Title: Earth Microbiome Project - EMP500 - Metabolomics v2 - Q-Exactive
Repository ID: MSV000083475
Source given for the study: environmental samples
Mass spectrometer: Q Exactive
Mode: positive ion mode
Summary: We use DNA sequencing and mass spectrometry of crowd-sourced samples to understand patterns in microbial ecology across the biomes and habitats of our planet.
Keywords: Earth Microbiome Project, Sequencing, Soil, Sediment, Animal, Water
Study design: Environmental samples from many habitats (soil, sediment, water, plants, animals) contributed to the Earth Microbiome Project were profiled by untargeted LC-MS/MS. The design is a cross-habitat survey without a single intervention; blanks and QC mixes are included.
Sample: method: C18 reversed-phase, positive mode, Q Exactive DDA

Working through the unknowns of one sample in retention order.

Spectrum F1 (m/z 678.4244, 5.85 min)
55.0547,27% (C4H7+)
83.0492,31% (C5H7O+)
101.0596,15% (C5H9O2+)
119.0854,17% (C9H11+)
126.0218,100% (C2H8NO3S+)
147.0802,14% (C10H11O+)
165.0908,22% (C10H13O2+)
183.1014,39% (C10H15O3+)
192.0322,16% (C6H10NO4S+)
208.0636,15% (C7H14NO4S+)
266.0689,12% (C9H16NO6S+)
290.1054,21% (C12H20NO5S+)
308.1159,85% (C12H22NO6S+)
326.1266,20% (C12H24NO7S+)
-> Best ion formula, uncertain: C34H64NO10S+. Confidence 0.65.

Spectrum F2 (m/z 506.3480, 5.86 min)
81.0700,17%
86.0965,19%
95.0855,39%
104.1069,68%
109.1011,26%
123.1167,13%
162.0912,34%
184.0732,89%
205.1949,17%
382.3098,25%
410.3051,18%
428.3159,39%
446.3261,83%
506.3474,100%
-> Mass differences fit C2H4O2 to 446.3261. Tentative formulas, best first: C29H48NO6+ 0.73. If C29H48NO6+: peaks explained: 446.3261 C27H44NO4+, 428.3159 C27H42NO3+, 410.3051 C27H40NO2+, 382.3098 C26H40NO+, 205.1949 C15H25+, 162.0912 C10H12NO+, 109.1011 C8H13+, 104.1069 C5H14NO+, 95.0855 C7H11+, 86.0965 C5H12N+, 81.0700 C6H9+. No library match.

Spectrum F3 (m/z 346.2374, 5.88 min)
81.0336,26% (C5H5O+)
81.0700,24% (C6H9+)
93.0699,27% (C7H9+)
95.0855,21% (C7H11+)
96.0443,33% (C5H6NO+)
107.0854,24% (C8H11+)
121.0647,25% (C8H9O+)
135.0803,100% (C9H11O+)
136.0838,39%
149.0959,22% (C10H13O+)
166.1227,30% (C10H16NO+)
196.1333,30% (C11H18NO2+)
328.2284,90%
346.2381,71% (C21H32NO3+ (precursor))
-> Likely formula C21H31NO3 ([M+H]+, ion C21H32NO3+). Confidence 0.85.

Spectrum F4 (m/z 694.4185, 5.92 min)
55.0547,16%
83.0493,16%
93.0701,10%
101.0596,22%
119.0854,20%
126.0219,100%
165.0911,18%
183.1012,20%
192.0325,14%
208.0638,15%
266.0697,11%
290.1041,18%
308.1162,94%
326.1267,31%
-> By mass alone: 165.0911 C10H13O2+, 119.0854 C9H11+, 101.0596 C5H9O2+, 93.0701 C7H9+, 83.0493 C5H7O+. Formula: undetermined. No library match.

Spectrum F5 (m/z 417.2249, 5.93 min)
95.0854,1% (C7H11+)
109.1011,2% (C8H13+)
119.0855,1% (C9H11+)
123.1166,1%
133.1011,1%
177.1639,1% (C13H21+)
237.1096,9% (C11H18NaO4+)
267.1201,18% (C12H20NaO5+)
357.2035,1% (C20H30NaO4+ loss of C2H4O2)
359.1833,1% (C19H28NaO5+ loss of C3H6O)
399.2119,1%
399.2874,1%
399.3357,2%
417.2246,100% (C22H34NaO6+ (precursor))
-> Likely formula C22H34O6 ([M+Na]+, ion C22H34NaO6+). A better scan would help confirm this. Confidence 0.91.

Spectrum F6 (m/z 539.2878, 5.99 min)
57.0704,94% (C4H9+)
71.0858,90% (C5H11+)
73.0286,73% (C3H5O2+)
81.0700,62% (C6H9+)
83.0856,68% (C6H11+)
85.0285,59% (C4H5O2+)
85.1012,61% (C6H13+)
95.0854,100% (C7H11+)
109.0284,100% (C6H5O2+)
111.0439,80% (C6H7O2+)
127.0389,75% (C6H7O3+)
191.0007,61% (C6H7O5S+)
239.2368,86% (C16H31O+)
313.2735,74% (C19H37O3+)
-> Best ion formula, uncertain: C25H47O10S+. Another ion of the same compound would help confirm this. Confidence 0.76.

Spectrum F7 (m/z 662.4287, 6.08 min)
55.0546,7% (C4H7+)
79.0544,9% (C6H7+)
95.0853,8% (C7H11+)
107.0854,33% (C8H11+)
121.1007,9%
126.0219,100% (C2H8NO3S+)
141.0907,7% (C8H13O2+)
149.0961,43% (C10H13O+)
183.1018,7% (C10H15O3+)
250.0742,58% (C9H16NO5S+)
274.1114,14% (C12H20NO4S+)
292.1212,36% (C12H22NO5S+)
308.1165,8% (C12H22NO6S+)
310.1318,31% (C12H24NO6S+)
-> Best ion formula, uncertain: C34H64NO9S+. Confidence 0.74.

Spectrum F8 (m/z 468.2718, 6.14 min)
95.0855,1%
104.1067,1%
109.1012,1%
184.0727,1%
205.1936,1%
288.1570,16% (C10H27NO6P+)
314.2765,1%
318.1674,61% (C11H29NO7P+)
408.2899,2%
468.2715,100% (C21H43NO8P+ (precursor))
-> A weak lead: LPS O-15:1, C21H42NO8P, [M+H]+. A better scan would help confirm this. Confidence 0.81.
